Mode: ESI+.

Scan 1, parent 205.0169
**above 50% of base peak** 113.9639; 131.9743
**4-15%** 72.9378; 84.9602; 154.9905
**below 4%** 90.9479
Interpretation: Reads as inorganic or metal-containing ion. Confidence 0.80. tR 5.6 min.

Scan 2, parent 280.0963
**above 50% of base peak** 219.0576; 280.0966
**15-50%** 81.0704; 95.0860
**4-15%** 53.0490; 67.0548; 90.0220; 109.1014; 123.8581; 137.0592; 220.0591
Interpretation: Tentative composition C18H16OP+. The selected precursor is its M+1 isotope peak. tR 4.8 min.

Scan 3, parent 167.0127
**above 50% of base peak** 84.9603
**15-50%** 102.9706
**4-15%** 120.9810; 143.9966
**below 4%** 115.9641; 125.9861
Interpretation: Reads as inorganic or metal-containing ion. Confidence 0.80. tR 5.0 min.

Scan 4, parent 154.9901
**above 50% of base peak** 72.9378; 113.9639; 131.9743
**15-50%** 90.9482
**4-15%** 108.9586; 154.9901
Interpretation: Reads as inorganic or metal-containing ion. Confidence 0.80. tR 5.3 min.

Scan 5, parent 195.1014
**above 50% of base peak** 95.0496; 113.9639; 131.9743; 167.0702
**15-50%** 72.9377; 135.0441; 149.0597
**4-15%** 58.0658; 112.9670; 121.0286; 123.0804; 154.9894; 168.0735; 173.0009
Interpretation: Ion C11H15O3+, likely [M+H]+ of C11H14O3; structure open. Likely class: Benzene and substituted derivatives. Confidence 0.81. tR 5.5 min.
Annotated peaks: 167.0702 = C9H11O3+ (loss of C2H4) | 149.0597 = C9H9O2+ (loss of C2H6O) | 135.0441 = C8H7O2+ (loss of C3H8O) | 123.0804 = C8H11O+ (loss of C3H4O2) | 121.0286 = C7H5O2+ (loss of C4H10O) | 95.0496 = C6H7O+ (loss of C5H8O2)
Structure candidates for C11H14O3 [M+H]+, most likely first: Ethyl 4-ethoxybenzoate, CCOC(=O)c1ccc(OCC)cc1 (0.44) | none of these (0.56)

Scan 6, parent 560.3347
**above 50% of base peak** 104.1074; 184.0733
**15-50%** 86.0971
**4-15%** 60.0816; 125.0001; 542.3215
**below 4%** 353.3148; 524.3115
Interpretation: Ion C28H51NO8P+, likely [M+H]+ of C28H50NO8P; structure open. Likely class: Glycerophospholipids. Confidence 0.98. tR 5.2 min.
Annotated peaks: 184.0733 = C5H15NO4P+ | 125.0001 = C2H6O4P+ | 104.1074 = C5H14NO+ | 86.0971 = C5H12N+ | 60.0816 = C3H10N+

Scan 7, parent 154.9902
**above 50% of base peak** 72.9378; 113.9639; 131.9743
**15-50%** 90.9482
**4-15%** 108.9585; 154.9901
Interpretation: Reads as inorganic or metal-containing ion. Confidence 0.80. tR 4.8 min.

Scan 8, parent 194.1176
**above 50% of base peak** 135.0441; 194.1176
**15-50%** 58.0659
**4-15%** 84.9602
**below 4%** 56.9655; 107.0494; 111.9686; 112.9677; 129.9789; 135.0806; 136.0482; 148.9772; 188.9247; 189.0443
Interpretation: Ion formula C11H16NO2+; adduct and structure open. A better scan would help confirm this. Confidence 0.98. tR 4.7 min.
Annotated peaks: 194.1176 = C11H16NO2+ precursor | 135.0441 = C8H7O2+ (loss of C3H9N) | 107.0494 = C7H7O+ (loss of C4H9NO) | 58.0659 = C3H8N+ (loss of C8H8O2)
Structure candidates for C11H16NO2 [M]+, most likely first: (4-carboxyphenyl)methyl-trimethylazanium, C[N+](C)(C)Cc1ccc(C(=O)O)cc1 (0.30) | none of these (0.70)

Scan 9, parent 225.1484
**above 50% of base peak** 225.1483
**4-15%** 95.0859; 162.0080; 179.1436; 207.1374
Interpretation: Ion C13H21O3+, likely [M+H]+ of C13H20O3; structure open. Confidence 0.79. tR 4.8 min.
Annotated peaks: 225.1483 = C13H21O3+ precursor | 207.1374 = C13H19O2+ (loss of H2O) | 179.1436 = C12H19O+ (loss of CH2O2) | 95.0859 = C7H11+ (loss of C6H10O3)
Structure candidates for C13H20O3 [M+H]+, most likely first: 3-ethyl-5-hydroxyadamantane-1-carboxylic acid, CCC12CC3CC(O)(C1)CC(C(=O)O)(C3)C2 (0.23) | 3-hydroxy-5,7-dimethyladamantane-1-carboxylic acid, CC12CC3(C)CC(O)(C1)CC(C(=O)O)(C2)C3 (0.13) | 3-hydroxy-4,5-dimethyladamantane-1-carboxylic acid, CC1C2(C)CC3CC(C(=O)O)(C2)CC1(O)C3 (0.04) | none of these (0.60)

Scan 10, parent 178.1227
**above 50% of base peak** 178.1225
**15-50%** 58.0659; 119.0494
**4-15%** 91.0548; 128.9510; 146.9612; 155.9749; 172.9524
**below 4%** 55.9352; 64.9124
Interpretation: Ion C11H16NO+, likely [M]+ of C11H16NO; structure open. Confidence 0.86. tR 4.9 min.
Annotated peaks: 178.1225 = C11H16NO+ precursor | 119.0494 = C8H7O+ (loss of C3H9N) | 91.0548 = C7H7+ (loss of C4H9NO) | 58.0659 = C3H8N+ (loss of C8H8O)
Structure candidates for C11H16NO [M]+, most likely first: (2-formylphenyl)methyl-trimethylazanium, C[N+](C)(C)Cc1ccccc1C=O (0.35) | trimethyl(phenacyl)azanium, C[N+](C)(C)CC(=O)c1ccccc1 (0.14) | (3-formylphenyl)methyl-trimethylazanium, C[N+](C)(C)Cc1cccc(C=O)c1 (0.12) | (4-formylphenyl)methyl-trimethylazanium, C[N+](C)(C)Cc1ccc(C=O)cc1 (0.10) | none of these (0.29)

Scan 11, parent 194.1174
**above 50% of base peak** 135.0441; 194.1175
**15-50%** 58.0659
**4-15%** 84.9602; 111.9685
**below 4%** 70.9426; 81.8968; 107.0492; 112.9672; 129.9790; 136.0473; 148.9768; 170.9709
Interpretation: Ion formula C11H16NO2+; adduct and structure open. A better scan would help confirm this. Confidence 0.97. tR 5.2 min.
Annotated peaks: 194.1175 = C11H16NO2+ precursor | 135.0441 = C8H7O2+ (loss of C3H9N) | 107.0492 = C7H7O+ (loss of C4H9NO) | 58.0659 = C3H8N+ (loss of C8H8O2)
Structure candidates for C11H16NO2 [M]+, most likely first: (4-carboxyphenyl)methyl-trimethylazanium, C[N+](C)(C)Cc1ccc(C(=O)O)cc1 (0.47) | none of these (0.53)

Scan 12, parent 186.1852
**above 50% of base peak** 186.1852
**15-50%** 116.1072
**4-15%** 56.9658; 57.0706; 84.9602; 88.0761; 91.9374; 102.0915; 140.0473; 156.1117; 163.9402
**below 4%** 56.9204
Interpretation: Ion C11H24NO+, likely [M+H]+ of C11H23NO; structure open. A better scan would help confirm this. Confidence 0.92. tR 5.6 min.
Annotated peaks: 186.1852 = C11H24NO+ precursor | 116.1072 = C6H14NO+ (loss of C5H10) | 102.0915 = C5H12NO+ (loss of C6H12) | 88.0761 = C4H10NO+ (loss of C7H14) | 57.0706 = C4H9+ (loss of C7H15NO)

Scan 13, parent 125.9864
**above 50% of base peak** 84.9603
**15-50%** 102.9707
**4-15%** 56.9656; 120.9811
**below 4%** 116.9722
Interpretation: Probably not a sample metabolite as such: calcium adduct ion, CaC3H4NO2+. Confidence 0.65. tR 5.6 min.

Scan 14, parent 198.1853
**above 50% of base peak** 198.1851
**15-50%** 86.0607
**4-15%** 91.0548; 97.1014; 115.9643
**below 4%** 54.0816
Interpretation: Ion C12H24NO+, likely [M+H]+ of C12H23NO; structure open. Confidence 0.86. tR 5.5 min.
Annotated peaks: 198.1851 = C12H24NO+ precursor | 97.1014 = C7H13+ (loss of C5H11NO) | 91.0548 = C7H7+ (loss of C5H17NO) | 86.0607 = C4H8NO+ (loss of C8H16)
Structure candidates for C12H23NO [M+H]+, most likely first: Azacyclotridecan-2-one, O=C1CCCCCCCCCCCN1 (0.27) | 4-(2,2,3-trimethylcyclopentyl)butanamide, CC1CCC(CCCC(N)=O)C1(C)C (0.07) | N-octylbut-2-enamide, CC=CC(=O)NCCCCCCCC (0.06) | none of these (0.60)

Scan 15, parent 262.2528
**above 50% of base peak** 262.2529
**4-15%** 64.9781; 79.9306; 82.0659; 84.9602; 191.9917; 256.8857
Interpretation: Tentative composition C18H32N+. A better scan would help confirm this. tR 5.2 min.

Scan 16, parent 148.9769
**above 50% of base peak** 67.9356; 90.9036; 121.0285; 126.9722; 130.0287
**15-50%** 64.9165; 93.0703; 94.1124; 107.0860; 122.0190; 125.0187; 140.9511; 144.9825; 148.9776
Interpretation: Reads as inorganic or metal-containing ion. A better scan would help confirm this. Confidence 0.78. tR 5.5 min.

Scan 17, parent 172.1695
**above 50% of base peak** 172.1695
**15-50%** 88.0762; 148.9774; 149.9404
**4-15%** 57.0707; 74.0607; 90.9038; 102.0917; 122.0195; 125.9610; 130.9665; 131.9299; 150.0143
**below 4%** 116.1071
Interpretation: Ion C10H22NO+, likely [M+H]+ of C10H21NO; structure open. tR 5.1 min.

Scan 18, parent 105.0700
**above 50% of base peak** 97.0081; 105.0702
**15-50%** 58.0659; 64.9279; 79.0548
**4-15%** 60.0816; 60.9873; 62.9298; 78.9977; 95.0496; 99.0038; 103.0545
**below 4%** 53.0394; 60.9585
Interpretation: Ion formula C8H9+; adduct and structure open. Much of the strong signal is not assigned to this ion. tR 5.1 min.

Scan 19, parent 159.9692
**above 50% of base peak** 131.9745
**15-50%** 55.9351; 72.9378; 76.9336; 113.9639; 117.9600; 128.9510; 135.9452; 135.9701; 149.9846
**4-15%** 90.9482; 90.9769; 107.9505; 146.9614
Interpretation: Reads as inorganic or metal-containing ion. Confidence 0.80. tR 4.7 min.

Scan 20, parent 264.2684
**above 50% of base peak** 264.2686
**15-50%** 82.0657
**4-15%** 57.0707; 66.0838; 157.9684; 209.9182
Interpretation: Ion C18H34N+, likely [M+H]+ of C18H33N; structure open. Confidence 0.75. tR 5.6 min.
Annotated peaks: 264.2686 = C18H34N+ precursor | 82.0657 = C5H8N+ (loss of C13H26) | 57.0707 = C4H9+

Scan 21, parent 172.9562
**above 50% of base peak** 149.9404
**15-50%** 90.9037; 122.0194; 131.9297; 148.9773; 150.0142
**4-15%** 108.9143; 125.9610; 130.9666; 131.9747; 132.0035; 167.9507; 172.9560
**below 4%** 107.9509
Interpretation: Reads as inorganic or metal-containing ion. Confidence 0.80. tR 5.6 min.

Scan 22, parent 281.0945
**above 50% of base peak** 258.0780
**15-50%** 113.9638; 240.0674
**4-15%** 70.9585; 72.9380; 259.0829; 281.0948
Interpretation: Probably not a sample metabolite as such: iron adduct ion, FeC12H21N2O2+. Confidence 0.65. tR 4.7 min.

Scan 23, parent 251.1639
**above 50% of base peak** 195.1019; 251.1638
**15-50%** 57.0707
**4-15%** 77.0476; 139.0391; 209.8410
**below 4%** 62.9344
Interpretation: [M+H]+ of C15H22O3, probably 3,5-Di-Tert-Butyl-4-Hydroxybenzoic Acid, CC(C)(C)c1cc(C(=O)O)cc(C(C)(C)C)c1O. Likely class: Benzene and substituted derivatives. Confidence 0.70. tR 5.6 min.
Annotated peaks: 251.1638 = C15H23O3+ precursor | 195.1019 = C11H15O3+ (*c1cc(C(=O)O)cc(C(C)(C)C)c1O) | 139.0391 = C7H7O3+ (loss of C8H16) | 57.0707 = C4H9+ (*C(C)(C)C)
Structure candidates for C15H22O3 [M+H]+, most likely first: 3,5-Di-Tert-Butyl-4-Hydroxybenzoic Acid, CC(C)(C)c1cc(C(=O)O)cc(C(C)(C)C)c1O (0.70) | none of these (0.30)

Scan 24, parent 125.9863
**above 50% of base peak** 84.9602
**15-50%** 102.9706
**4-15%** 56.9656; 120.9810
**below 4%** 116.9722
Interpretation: Probably not a sample metabolite as such: calcium adduct ion, CaC3H4NO2+. Confidence 0.65. tR 5.1 min.

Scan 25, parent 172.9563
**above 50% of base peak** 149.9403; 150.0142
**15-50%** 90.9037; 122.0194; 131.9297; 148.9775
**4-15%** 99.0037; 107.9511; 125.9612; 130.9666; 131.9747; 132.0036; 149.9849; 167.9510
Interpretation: Reads as inorganic or metal-containing ion. Confidence 0.80. tR 5.0 min.

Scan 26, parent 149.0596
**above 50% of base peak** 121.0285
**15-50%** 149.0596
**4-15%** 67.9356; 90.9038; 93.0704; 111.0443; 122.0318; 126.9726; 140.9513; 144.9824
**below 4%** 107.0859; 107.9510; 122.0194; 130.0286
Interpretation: Tentative composition C9H9O2+. Confidence 0.71. tR 5.6 min.
Annotated peaks: 149.0596 = C9H9O2+ precursor | 121.0285 = C7H5O2+ (loss of C2H4) | 111.0443 = C6H7O2+ (loss of C3H2) | 93.0704 = C7H9+ (loss of C2O2)
Structure candidates for C9H10O3 [M+H-H2O]+, most likely first: 4-ethoxybenzoic acid, CCOc1ccc(C(=O)O)cc1 (0.24) | none of these (0.76)

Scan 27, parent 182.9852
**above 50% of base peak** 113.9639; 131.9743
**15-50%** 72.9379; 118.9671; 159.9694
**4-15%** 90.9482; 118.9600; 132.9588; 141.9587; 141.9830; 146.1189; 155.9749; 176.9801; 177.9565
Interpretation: Reads as inorganic or metal-containing ion. Confidence 0.80. tR 5.2 min.

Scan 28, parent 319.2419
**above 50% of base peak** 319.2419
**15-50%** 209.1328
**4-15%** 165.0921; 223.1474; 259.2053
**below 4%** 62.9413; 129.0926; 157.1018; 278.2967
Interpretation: Tentative composition C24H31+. A better scan would help confirm this. Confidence 0.82. tR 5.0 min.
Annotated peaks: 319.2419 = C24H31+ precursor | 209.1328 = C16H17+ (loss of C8H14) | 157.1018 = C12H13+ (loss of C12H18)

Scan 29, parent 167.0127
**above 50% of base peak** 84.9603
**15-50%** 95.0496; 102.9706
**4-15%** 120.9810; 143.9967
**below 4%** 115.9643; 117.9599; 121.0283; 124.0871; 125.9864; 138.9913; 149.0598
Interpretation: Reads as inorganic or metal-containing ion. Confidence 0.80. tR 5.6 min.

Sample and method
Sample origin: Rattus norvegicus
Acquired on: Q Exactive
Study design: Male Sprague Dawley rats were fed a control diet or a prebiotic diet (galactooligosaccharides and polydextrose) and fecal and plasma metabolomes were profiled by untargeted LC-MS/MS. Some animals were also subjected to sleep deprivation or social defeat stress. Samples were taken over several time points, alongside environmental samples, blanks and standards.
Sleep: ad libitum
Extract: methanol-water methanol-water (4:1)
Material: blood plasma
Method: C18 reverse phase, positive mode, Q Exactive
Latitude and longitude as deposited: 42.06 N, 87.67 W
Treatment: prebiotic diet (GOS and polydextrose)
Strain: Sprague Dawley
Time: time point 4
Title: ONR Primary - Stool and Plasma
